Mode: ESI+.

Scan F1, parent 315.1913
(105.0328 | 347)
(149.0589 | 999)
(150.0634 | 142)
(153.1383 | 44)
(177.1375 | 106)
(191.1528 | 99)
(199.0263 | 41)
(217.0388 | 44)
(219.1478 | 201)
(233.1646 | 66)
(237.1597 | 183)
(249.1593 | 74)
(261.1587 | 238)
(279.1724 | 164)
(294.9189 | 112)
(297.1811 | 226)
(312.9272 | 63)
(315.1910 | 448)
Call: Mass differences fit H2O to 297.1811, 3 H2O to 261.1587. Retention time: 117 s.

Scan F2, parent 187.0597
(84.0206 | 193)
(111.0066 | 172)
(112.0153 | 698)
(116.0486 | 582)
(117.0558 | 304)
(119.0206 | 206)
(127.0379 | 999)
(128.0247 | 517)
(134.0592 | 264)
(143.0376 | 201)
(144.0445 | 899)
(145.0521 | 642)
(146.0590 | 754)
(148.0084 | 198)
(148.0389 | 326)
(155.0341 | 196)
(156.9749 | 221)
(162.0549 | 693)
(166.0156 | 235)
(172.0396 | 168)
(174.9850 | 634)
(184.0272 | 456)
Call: Tentative composition C8H11O5+. A better scan would help confirm this. Some main peaks are unassigned, so the spectrum may be mixed. Retention time: 105 s.

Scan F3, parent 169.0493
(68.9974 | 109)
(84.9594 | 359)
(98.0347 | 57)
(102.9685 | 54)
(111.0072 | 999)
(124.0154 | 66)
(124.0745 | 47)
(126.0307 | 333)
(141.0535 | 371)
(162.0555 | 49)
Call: Tentatively 2,6-Dimethoxyquinone, COC1=CC(=O)C=C(OC)C1=O (C8H8O4, [M+H]+). Class: Organooxygen compounds. Retention time: 102 s.
Peak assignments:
  141.0535 = C7H9O3+ (CO lost)
  111.0072 = C5H3O3+ (C3H6O lost)
  68.9974 = C3HO2+
Candidates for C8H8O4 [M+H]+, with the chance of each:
  2,6-Dimethoxyquinone, COC1=CC(=O)C=C(OC)C1=O (0.59)
  2,5-Dimethoxy-1,4-benzoquinone, COC1=CC(=O)C(OC)=CC1=O (0.14)
  4,5-dimethoxycyclohexa-3,5-diene-1,2-dione, COC1=CC(=O)C(=O)C=C1OC (0.05)
  3,5-dimethoxycyclohexa-3,5-diene-1,2-dione, COC1=CC(=O)C(=O)C(OC)=C1 (0.04)
  not listed (0.18)

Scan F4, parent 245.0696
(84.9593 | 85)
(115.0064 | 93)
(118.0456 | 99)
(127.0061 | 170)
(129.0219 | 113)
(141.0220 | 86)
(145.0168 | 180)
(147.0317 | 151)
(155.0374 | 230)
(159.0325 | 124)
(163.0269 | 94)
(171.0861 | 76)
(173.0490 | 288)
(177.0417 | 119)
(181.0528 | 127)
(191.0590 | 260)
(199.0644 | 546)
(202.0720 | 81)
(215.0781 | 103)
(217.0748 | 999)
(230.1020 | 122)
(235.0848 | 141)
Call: Ranked ion formulas (unconfirmed): C8H13N4O3S+ 0.20. Mass differences fit CO to 217.0748, CH2O2 to 199.0644, CH2O2 + H2O to 181.0528. Retention time: 54 s.

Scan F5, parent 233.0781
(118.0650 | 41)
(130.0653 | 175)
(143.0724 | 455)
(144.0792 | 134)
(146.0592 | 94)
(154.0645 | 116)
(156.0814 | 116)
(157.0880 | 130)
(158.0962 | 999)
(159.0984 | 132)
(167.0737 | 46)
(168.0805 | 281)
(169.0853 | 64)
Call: Tentative composition C11H14NaO4+. Another ion of the same compound would help confirm this. Some main peaks are unassigned, so the spectrum may be mixed. Retention time: 112 s.

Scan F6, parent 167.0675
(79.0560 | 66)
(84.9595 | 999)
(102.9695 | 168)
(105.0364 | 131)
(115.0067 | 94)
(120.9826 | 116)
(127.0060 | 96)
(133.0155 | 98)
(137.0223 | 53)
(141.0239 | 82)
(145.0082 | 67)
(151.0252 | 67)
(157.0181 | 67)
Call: Likely inorganic or metal-containing ion. Retention time: 44 s.

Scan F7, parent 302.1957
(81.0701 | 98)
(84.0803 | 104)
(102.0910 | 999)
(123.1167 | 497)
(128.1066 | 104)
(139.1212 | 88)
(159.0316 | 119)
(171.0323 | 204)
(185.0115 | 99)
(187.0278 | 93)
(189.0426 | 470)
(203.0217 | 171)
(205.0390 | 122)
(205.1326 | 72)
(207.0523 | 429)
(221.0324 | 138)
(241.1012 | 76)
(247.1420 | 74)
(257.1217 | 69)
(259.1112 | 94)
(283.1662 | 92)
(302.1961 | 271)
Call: Tentative composition C15H28NO5+. A better scan would help confirm this. Retention time: 49 s.
Peak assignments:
  302.1961 = C15H28NO5+ precursor
  128.1066 = C7H14NO+
  123.1167 = C9H15+
  102.0910 = C5H12NO+
  84.0803 = C5H10N+
  81.0701 = C6H9+

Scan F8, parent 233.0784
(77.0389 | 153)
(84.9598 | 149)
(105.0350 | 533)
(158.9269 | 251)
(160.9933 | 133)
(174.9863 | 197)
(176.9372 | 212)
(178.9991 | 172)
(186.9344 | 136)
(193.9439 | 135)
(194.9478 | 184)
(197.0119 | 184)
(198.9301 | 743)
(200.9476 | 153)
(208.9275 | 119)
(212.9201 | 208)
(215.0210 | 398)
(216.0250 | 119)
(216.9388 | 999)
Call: Likely inorganic or metal-containing ion. A better scan would help confirm this. Retention time: 1 s.

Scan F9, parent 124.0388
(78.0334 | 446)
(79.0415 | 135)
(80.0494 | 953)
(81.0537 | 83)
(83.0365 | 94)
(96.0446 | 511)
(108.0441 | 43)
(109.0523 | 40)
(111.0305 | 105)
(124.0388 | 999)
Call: Likely nicotinic acid, O=C(O)c1cccnc1 (C6H5NO2, [M+H]+). Class: Pyridines and derivatives. Retention time: 21 s.
Peak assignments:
  124.0388 = C6H6NO2+ precursor
  96.0446 = C5H6NO+ (CO lost)
  80.0494 = C5H6N+ (CO2 lost)
  78.0334 = C5H4N+ (CH2O2 lost)
Candidates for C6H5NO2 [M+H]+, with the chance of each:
  nicotinic acid, O=C(O)c1cccnc1 (0.88)
  not listed (0.12)

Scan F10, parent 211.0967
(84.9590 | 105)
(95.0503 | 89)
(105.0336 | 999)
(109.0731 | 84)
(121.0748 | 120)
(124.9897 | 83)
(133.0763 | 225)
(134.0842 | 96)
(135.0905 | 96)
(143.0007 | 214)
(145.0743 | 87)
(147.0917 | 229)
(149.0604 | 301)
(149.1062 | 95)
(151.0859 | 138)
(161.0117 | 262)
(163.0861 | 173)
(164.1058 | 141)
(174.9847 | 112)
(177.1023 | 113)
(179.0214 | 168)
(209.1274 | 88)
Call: Tentative composition C11H15O4+. Some main peaks are unassigned, so the spectrum may be mixed. Retention time: 36 s.

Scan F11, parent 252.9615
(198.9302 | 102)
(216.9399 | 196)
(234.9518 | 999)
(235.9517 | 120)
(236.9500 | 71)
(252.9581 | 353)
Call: Likely inorganic or metal-containing ion. Retention time: 3 s.

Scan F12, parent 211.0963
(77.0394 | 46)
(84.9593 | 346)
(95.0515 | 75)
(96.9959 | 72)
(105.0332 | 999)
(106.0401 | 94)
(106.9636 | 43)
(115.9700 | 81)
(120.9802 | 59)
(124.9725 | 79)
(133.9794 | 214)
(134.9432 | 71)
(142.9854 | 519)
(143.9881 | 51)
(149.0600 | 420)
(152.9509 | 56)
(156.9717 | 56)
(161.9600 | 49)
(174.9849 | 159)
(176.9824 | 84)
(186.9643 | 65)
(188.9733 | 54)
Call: Likely 2-(2-Hydroxyethoxy)ethyl benzoate, O=C(OCCOCCO)c1ccccc1 (C11H14O4, [M+H]+). Retention time: 11 s.
Peak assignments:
  149.0600 = C9H9O2+ (piece *CCOC(=O)c1ccccc1)
  105.0332 = C7H5O+ benzoyl
  77.0394 = C6H5+ phenyl
Candidates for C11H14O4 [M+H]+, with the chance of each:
  2-(2-Hydroxyethoxy)ethyl benzoate, O=C(OCCOCCO)c1ccccc1 (0.71)
  not listed (0.29)

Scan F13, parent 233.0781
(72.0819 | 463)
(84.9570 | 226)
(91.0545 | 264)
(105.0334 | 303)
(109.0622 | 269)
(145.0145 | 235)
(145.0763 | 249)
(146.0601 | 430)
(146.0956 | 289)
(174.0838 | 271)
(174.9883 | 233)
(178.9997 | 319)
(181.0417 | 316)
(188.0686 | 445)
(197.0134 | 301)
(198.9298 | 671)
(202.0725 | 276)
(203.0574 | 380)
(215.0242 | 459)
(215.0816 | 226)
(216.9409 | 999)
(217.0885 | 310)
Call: Tentative composition C11H14NaO4+. Another ion of the same compound would help confirm this. Some main peaks are unassigned, so the spectrum may be mixed. Retention time: 78 s.

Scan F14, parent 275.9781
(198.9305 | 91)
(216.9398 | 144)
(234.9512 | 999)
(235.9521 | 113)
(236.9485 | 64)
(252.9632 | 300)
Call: Likely inorganic or metal-containing ion. Retention time: 8 s.

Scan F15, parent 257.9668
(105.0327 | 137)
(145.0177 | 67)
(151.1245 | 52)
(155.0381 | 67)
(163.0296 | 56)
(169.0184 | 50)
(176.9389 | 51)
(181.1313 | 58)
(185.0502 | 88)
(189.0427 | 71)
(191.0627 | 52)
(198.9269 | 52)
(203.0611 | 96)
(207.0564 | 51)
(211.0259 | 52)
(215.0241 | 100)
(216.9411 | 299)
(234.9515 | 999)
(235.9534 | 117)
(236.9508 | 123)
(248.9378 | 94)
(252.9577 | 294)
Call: Likely inorganic or metal-containing ion. A better scan would help confirm this. Retention time: 75 s.

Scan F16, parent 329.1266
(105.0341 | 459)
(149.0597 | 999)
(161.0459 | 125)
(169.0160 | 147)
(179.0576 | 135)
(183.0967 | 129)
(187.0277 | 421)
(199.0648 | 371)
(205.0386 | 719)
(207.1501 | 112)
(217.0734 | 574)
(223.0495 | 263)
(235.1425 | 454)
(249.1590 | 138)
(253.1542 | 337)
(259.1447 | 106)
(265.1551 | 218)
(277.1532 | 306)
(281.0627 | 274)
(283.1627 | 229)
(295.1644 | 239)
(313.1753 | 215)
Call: Mass differences fit HPO3 to 249.1590, C6H12O6 to 149.0597. Retention time: 62 s.

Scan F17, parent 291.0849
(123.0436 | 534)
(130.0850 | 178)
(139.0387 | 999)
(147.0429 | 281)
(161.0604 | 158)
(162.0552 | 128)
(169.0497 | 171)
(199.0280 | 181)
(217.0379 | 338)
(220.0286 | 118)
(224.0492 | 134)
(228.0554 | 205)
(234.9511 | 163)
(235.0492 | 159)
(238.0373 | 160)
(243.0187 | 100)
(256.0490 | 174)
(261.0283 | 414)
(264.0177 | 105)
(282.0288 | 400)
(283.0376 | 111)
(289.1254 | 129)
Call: Tentative composition C15H15O6+. Some main peaks are unassigned, so the spectrum may be mixed. Retention time: 107 s.

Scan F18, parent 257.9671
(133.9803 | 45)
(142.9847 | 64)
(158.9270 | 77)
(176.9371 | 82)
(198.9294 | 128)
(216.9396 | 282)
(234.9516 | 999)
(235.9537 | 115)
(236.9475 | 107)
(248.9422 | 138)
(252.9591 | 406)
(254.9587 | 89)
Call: Likely inorganic or metal-containing ion. Retention time: 1 s.

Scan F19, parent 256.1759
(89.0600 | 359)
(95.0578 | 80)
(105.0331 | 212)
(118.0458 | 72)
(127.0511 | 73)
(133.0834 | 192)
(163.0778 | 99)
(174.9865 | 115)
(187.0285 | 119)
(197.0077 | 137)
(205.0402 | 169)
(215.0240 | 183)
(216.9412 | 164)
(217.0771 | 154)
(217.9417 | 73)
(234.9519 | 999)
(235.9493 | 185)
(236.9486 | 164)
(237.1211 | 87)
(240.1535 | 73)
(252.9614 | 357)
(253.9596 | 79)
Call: Tentative composition C10H26NO6+. Some main peaks are unassigned, so the spectrum may be mixed. Retention time: 64 s.

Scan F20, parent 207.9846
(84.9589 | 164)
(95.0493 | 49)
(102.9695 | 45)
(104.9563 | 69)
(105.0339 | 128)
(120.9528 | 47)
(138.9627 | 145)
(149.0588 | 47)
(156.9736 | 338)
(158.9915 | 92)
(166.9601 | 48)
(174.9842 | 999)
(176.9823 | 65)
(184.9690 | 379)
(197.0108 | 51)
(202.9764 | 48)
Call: Likely inorganic or metal-containing ion. Retention time: 10 s.

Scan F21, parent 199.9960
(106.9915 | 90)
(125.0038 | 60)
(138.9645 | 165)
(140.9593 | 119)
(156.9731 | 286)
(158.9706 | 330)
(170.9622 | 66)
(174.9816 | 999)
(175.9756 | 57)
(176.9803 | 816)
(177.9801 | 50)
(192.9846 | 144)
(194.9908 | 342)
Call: Likely inorganic or metal-containing ion. Retention time: 7 s.

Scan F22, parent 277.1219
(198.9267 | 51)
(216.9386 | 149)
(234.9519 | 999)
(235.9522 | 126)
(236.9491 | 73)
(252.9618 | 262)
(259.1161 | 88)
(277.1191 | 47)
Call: Tentative composition C14H17N2O4+. A better scan would help confirm this. Some main peaks are unassigned, so the spectrum may be mixed. Retention time: 80 s.

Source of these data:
Species: Homo sapiens
Instrument: impact
Run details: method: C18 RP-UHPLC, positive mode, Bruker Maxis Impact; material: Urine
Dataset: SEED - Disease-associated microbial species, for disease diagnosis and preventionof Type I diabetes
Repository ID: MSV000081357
